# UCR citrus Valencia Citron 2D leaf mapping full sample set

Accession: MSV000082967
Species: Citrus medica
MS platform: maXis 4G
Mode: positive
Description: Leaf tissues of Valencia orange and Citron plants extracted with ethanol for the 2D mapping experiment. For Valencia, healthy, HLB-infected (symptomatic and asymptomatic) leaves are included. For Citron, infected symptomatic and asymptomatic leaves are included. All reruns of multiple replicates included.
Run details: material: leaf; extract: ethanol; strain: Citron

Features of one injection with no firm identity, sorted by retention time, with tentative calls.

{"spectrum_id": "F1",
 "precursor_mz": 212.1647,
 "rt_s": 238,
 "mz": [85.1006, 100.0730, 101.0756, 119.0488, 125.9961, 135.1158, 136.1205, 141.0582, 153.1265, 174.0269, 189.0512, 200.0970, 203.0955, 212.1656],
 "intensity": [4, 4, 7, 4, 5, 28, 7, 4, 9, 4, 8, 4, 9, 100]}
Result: Composition C12H22NO2+; not identified further.

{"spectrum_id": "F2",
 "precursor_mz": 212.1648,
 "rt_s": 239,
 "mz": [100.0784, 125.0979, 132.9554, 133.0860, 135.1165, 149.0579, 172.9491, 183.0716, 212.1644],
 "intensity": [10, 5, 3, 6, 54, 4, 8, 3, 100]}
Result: Composition C12H22NO2+; not identified further. This scan alone may not settle the call. Confidence 0.98.

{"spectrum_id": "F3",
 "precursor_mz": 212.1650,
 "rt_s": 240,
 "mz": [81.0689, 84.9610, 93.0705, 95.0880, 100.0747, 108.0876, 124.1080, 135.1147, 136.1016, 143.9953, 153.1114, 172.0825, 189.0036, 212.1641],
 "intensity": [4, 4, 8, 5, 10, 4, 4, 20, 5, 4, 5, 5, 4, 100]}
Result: Composition C12H22NO2+; not identified further.
